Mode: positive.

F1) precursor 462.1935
76.024 (37, C2H6NS+), 84.046 (100, C4H6NO+), 85.042 (31, C3H5N2O+), 92.018 (22, C2H6NOS+), 95.089 (16), 131.047 (30, C4H7N2O3+), 141.076 (14, C8H13S+), 142.032 (15, C6H8NOS+), 177.034 (36), 192.051 (14)
Which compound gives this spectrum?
Best ion formula, uncertain: C19H32N3O8S+. A better scan would help confirm this. Confidence 0.67. RT = 149 s

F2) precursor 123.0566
78.035 (14, C5H4N+ (loss of CH3NO)), 80.051 (100, C5H6N+ (loss of HNCO)), 96.046 (8, C5H6NO+ (loss of HCN)), 106.031 (4, C6H4NO+ (loss of NH3)), 123.056 (90, C6H7N2O+ (precursor))
What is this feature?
Tentatively Nicotinamide, NC(=O)c1cccnc1 (C6H6N2O, [M+H]+). A better scan would help confirm this. Confidence 0.70. RT = 157 s.
Possible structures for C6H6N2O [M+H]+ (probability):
- Nicotinamide, NC(=O)c1cccnc1: 0.70
- none of these: 0.30

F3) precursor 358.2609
81.072 (19, C6H9+), 84.085 (4), 85.030 (100, C4H5O2+), 86.031 (9), 95.088 (11, C7H11+), 144.106 (5), 279.171 (5), 358.263 (32, C19H36NO5+ (precursor))
Identity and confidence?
Best ion formula, uncertain: C19H36NO5+. A better scan would help confirm this. Confidence 0.71. RT = 161 s

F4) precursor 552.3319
86.098 (33, C5H12N+), 98.985 (7, H4O4P+), 104.109 (21, C5H14NO+), 125.002 (33, C2H6O4P+), 184.076 (100), 185.082 (5), 552.334 (12, C26H51NO9P+ (precursor))
Best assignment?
Tentatively the lipid PC 18:1;O (C26H50NO9P, [M+H]+). Confidence 0.74. RT = 161 s

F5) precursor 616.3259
86.099 (43, C5H12N+), 87.102 (7), 91.059 (4), 98.988 (5), 104.109 (38, C5H14NO+), 125.002 (36, C2H6O4P+), 143.013 (6), 184.075 (100, C5H15NO4P+), 185.081 (6), 616.322 (6)
What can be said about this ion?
Tentatively the lipid LPC 22:6;O3 (C30H50NO10P, [M+H]+). Confidence 0.65. RT = 161 s

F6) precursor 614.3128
84.047 (5), 84.082 (5, C5H10N+), 86.099 (38, C5H12N+), 104.109 (38, C5H14NO+), 125.002 (41, C2H6O4P+), 143.011 (4, C2H8O5P+), 184.075 (100, C5H15NO4P+), 185.079 (5), 557.162 (4), 614.308 (13, C30H49NO10P+ (precursor))
Which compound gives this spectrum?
Best ion formula, uncertain: C30H49NO10P+. A better scan would help confirm this. Confidence 0.88. RT = 163 s

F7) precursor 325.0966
106.066 (77, C7H8N+), 122.064 (100, C4H12NOS+), 123.060 (24, C3H11N2OS+), 124.056 (28), 143.088 (33, C11H11+), 154.063 (22, C6H8N3O2+), 158.965 (23), 173.134 (24), 231.089 (22, C11H11N4O2+ (loss of C2H6O2S)), 325.096 (61, C13H17N4O4S+ (precursor))
Annotation?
Likely formula C13H16N4O4S ([M+H]+, ion C13H17N4O4S+). A better scan would help confirm this. Confidence 0.88. RT = 165 s.
Possible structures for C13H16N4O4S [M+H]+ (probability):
- CCOc1ncnc(NS(=O)(=O)c2ccc(N)cc2)c1OC: 0.08
- CCOCn1ccc(NS(=O)(=O)c2ccc(N)cc2)nc1=O: 0.04
- none of these: 0.88

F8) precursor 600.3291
86.098 (38, C5H12N+), 93.073 (4, C7H9+), 98.985 (7, H4O4P+), 104.109 (33, C5H14NO+), 125.002 (28, C2H6O4P+), 184.075 (100, C5H15NO4P+), 185.079 (5), 582.316 (5)
What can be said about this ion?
Likely formula C30H50NO9P ([M+H]+, ion C30H51NO9P+). Confidence 0.72. RT = 167 s

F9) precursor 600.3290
86.098 (54, C5H12N+), 98.986 (6, H4O4P+), 104.109 (38, C5H14NO+), 125.002 (40, C2H6O4P+), 184.075 (100, C5H15NO4P+), 185.080 (8), 600.331 (5, C30H51NO9P+ (precursor))
What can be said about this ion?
Likely formula C30H50NO9P ([M+H]+, ion C30H51NO9P+). Confidence 0.72. RT = 168 s

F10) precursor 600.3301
86.098 (47, C5H12N+), 104.109 (39, C5H14NO+), 125.001 (40, C2H6O4P+), 184.075 (100, C5H15NO4P+), 185.076 (6), 600.331 (11, C30H51NO9P+ (precursor))
Which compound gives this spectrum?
Likely formula C30H50NO9P ([M+H]+, ion C30H51NO9P+). Class: Glycerophospholipids. Confidence 0.73. RT = 169 s

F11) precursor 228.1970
79.052 (27), 81.073 (53, C6H9+), 91.056 (25, C7H7+), 95.086 (100, C7H11+), 105.067 (16), 141.070 (17), 163.942 (20), 169.069 (16), 197.045 (20), 212.069 (16)
What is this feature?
Best ion formula, uncertain: C13H26NO2+. Confidence 0.84. RT = 171 s.
Possible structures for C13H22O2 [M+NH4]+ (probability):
- Neryl propionate, CCC(=O)OCC=C(C)CCC=C(C)C: 0.10
- none of these: 0.90

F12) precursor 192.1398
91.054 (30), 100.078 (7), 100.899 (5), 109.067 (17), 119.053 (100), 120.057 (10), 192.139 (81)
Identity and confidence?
Composition C12H18NO+; not identified further. RT = 172 s

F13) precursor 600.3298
79.055 (5, C6H7+), 86.098 (45, C5H12N+), 91.056 (4, C7H7+), 104.109 (43, C5H14NO+), 117.073 (4), 125.001 (37, C2H6O4P+), 184.074 (100, C5H15NO4P+), 185.078 (6), 600.336 (4, C30H51NO9P+ (precursor))
Annotation?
Likely formula C30H50NO9P ([M+H]+, ion C30H51NO9P+). Confidence 0.72. RT = 172 s

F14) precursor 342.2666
85.030 (100, C4H5O2+), 86.100 (9), 109.106 (9), 115.057 (15, C9H7+), 116.063 (10), 131.088 (13, C10H11+), 141.071 (12, C11H9+), 169.022 (9), 240.236 (28, C15H30NO+), 283.194 (11, C16H27O4+ (loss of C3H9N))
Annotation?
Composition C19H36NO4+; not identified further. A better scan would help confirm this. Confidence 0.95. RT = 173 s

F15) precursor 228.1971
81.072 (79, C6H9+), 82.074 (18), 83.087 (27, C6H11+), 95.087 (100, C7H11+), 96.093 (26), 109.103 (30, C8H13+), 125.096 (17, C8H13O+), 146.966 (18), 181.949 (17), 228.195 (25)
What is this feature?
Best ion formula, uncertain: C13H26NO2+. Confidence 0.77. RT = 174 s

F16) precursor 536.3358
86.098 (56, C5H12N+), 98.986 (7, H4O4P+), 104.108 (21, C5H14NO+), 125.001 (46, C2H6O4P+), 184.075 (100, C5H15NO4P+), 185.078 (5), 518.326 (11, C26H49NO7P+ (loss of H2O))
Which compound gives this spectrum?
Likely formula C26H50NO8P ([M+H]+, ion C26H51NO8P+). Confidence 0.99. RT = 174 s

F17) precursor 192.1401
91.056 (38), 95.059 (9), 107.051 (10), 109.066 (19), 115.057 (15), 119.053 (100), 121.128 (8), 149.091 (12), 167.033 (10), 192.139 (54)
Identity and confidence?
Composition C12H18NO+; not identified further. RT = 174 s

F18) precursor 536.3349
86.098 (60, C5H12N+), 98.986 (10, H4O4P+), 104.108 (39, C5H14NO+), 125.001 (48, C2H6O4P+), 184.075 (100, C5H15NO4P+), 185.079 (7), 518.323 (6), 534.318 (6)
What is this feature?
Likely formula C26H50NO8P ([M+H]+, ion C26H51NO8P+). Confidence 0.99. RT = 177 s

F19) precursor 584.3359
86.098 (70, C5H12N+), 87.103 (5), 98.987 (4, H4O4P+), 104.109 (41, C5H14NO+), 125.002 (50, C2H6O4P+), 184.075 (100, C5H15NO4P+), 185.077 (6), 566.324 (9, C30H49NO7P+ (loss of H2O)), 582.326 (10)
What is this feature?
Tentatively the lipid LPC 22:6;O (C30H50NO8P, [M+H]+). Confidence 0.58. RT = 178 s

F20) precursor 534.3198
86.098 (64, C5H12N+), 98.986 (6, H4O4P+), 104.108 (35, C5H14NO+), 125.002 (53, C2H6O4P+), 143.012 (4, C2H8O5P+), 184.075 (100, C5H15NO4P+), 185.080 (6), 534.321 (9, C26H49NO8P+ (precursor))
What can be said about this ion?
Probably PC 18:2, C26H48NO8P, as [M+H]+. Confidence 0.70. RT = 179 s

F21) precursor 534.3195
86.098 (50, C5H12N+), 98.986 (6, H4O4P+), 104.109 (35, C5H14NO+), 125.001 (38, C2H6O4P+), 184.075 (100, C5H15NO4P+), 185.077 (4), 534.322 (8, C26H49NO8P+ (precursor))
Annotation?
Probably PC 18:2, C26H48NO8P, as [M+H]+. Confidence 0.70. RT = 181 s

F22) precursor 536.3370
86.098 (57, C5H12N+), 98.989 (6), 104.108 (38, C5H14NO+), 125.002 (43, C2H6O4P+), 184.075 (100, C5H15NO4P+), 185.076 (5), 536.334 (12, C26H51NO8P+ (precursor))
What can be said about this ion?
Likely formula C26H50NO8P ([M+H]+, ion C26H51NO8P+). Confidence 0.99. RT = 185 s

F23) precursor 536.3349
86.098 (75, C5H12N+), 98.989 (8), 104.108 (44, C5H14NO+), 125.002 (46, C2H6O4P+), 143.012 (10, C2H8O5P+), 184.075 (100, C5H15NO4P+), 185.080 (9), 536.336 (9, C26H51NO8P+ (precursor))
Which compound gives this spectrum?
Likely formula C26H50NO8P ([M+H]+, ion C26H51NO8P+). Confidence 0.98. RT = 187 s

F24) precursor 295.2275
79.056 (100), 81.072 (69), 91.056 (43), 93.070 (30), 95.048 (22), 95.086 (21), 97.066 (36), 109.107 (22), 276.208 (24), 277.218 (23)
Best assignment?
Composition C18H31O3+; not identified further. RT = 188 s

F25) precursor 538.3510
86.098 (52, C5H12N+), 98.985 (9, H4O4P+), 104.109 (43, C5H14NO+), 125.002 (44, C2H6O4P+), 184.075 (100, C5H15NO4P+), 185.080 (4), 536.337 (5), 538.353 (12, C26H53NO8P+ (precursor))
Best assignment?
Likely formula C26H52NO8P ([M+H]+, ion C26H53NO8P+). Confidence 0.97. RT = 189 s

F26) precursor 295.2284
79.057 (94, C6H7+), 81.071 (100, C6H9+), 83.088 (36, C6H11+), 91.056 (25, C7H7+), 93.071 (53, C7H9+), 95.051 (31, C6H7O+), 105.046 (23), 105.072 (23, C8H9+), 151.113 (33, C10H15O+), 277.217 (24, C18H29O2+ (loss of H2O))
Which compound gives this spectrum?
Best ion formula, uncertain: C18H31O3+. Confidence 0.80. RT = 192 s

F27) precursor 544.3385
86.098 (47, C5H12N+), 98.986 (9, H4O4P+), 104.109 (10, C5H14NO+), 125.001 (51, C2H6O4P+), 184.074 (100, C5H15NO4P+)
Best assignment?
Tentatively the lipid LPC 20:4 (C28H50NO7P, [M+H]+). Confidence 0.60. RT = 198 s

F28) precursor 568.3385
86.098 (50, C5H12N+), 98.986 (7, H4O4P+), 104.109 (5, C5H14NO+), 125.001 (47, C2H6O4P+), 184.075 (100, C5H15NO4P+), 185.077 (8)
What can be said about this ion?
Tentatively the lipid LPC 22:6 (C30H50NO7P, [M+H]+). Confidence 0.53. RT = 198 s

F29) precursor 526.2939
79.057 (45, C6H7+), 86.098 (84, C5H12N+), 91.056 (61, C7H7+), 93.071 (30, C7H9+), 98.987 (39, H4O4P+), 105.071 (30, C8H9+), 125.001 (71, C2H6O4P+), 184.073 (100, C5H15NO4P+), 185.082 (30, C9H13O4+), 526.295 (32, C27H45NO7P+ (precursor))
What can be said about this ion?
Best ion formula, uncertain: C27H45NO7P+. Confidence 0.52. RT = 200 s

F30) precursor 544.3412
86.098 (57, C5H12N+), 87.101 (6), 91.056 (5, C7H7+), 98.985 (6, H4O4P+), 104.108 (47, C5H14NO+), 125.001 (51, C2H6O4P+), 184.075 (100, C5H15NO4P+), 185.079 (5), 544.341 (14, C28H51NO7P+ (precursor))
Best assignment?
Tentatively the lipid LPC 20:4 (C28H50NO7P, [M+H]+). Confidence 0.61. RT = 202 s

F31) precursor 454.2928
85.103 (6, C6H13+), 95.088 (9, C7H11+), 98.986 (24, H4O4P+), 239.238 (5, C16H31O+), 282.281 (29, C18H36NO+), 313.274 (100, C19H37O3+), 314.279 (21), 393.246 (7, C19H38O6P+ (loss of C2H7NO)), 436.284 (9, C21H43NO6P+ (loss of H2O)), 454.293 (23, C21H45NO7P+ (precursor))
Annotation?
Probably LPE 16:0, C21H44NO7P, as [M+H]+. Confidence 0.81. RT = 204 s

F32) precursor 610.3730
86.098 (39, C5H12N+), 125.001 (32, C2H6O4P+), 184.075 (100, C5H15NO4P+), 185.077 (4), 497.151 (5), 498.154 (6), 610.380 (6, C29H57NO10P+ (precursor))
What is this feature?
Tentatively the lipid PC 21:1;O2 (C29H56NO10P, [M+H]+). A better scan would help confirm this. Confidence 0.90. RT = 209 s

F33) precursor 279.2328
79.055 (63, C6H7+), 81.072 (100, C6H9+), 93.066 (24), 95.049 (18, C6H7O+), 95.087 (87, C7H11+), 105.046 (21), 131.087 (32, C10H11+), 145.103 (18, C11H13+), 178.079 (36), 279.235 (27, C18H31O2+ (precursor))
What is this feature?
Best ion formula, uncertain: C18H31O2+. Confidence 0.83. RT = 211 s

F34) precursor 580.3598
86.099 (39, C5H12N+), 98.985 (4, H4O4P+), 104.108 (4, C5H14NO+), 125.001 (39, C2H6O4P+), 184.074 (100, C5H15NO4P+), 185.080 (5), 580.365 (7, C28H55NO9P+ (precursor))
Annotation?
Likely formula C28H54NO9P ([M+H]+, ion C28H55NO9P+). Confidence 0.91. RT = 213 s

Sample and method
Source: Mus musculus
Acquired on: maXis
Study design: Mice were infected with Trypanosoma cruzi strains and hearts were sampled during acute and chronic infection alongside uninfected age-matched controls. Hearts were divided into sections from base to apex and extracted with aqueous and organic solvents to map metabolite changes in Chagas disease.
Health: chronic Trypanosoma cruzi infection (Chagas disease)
Material: heart tissue
Dataset: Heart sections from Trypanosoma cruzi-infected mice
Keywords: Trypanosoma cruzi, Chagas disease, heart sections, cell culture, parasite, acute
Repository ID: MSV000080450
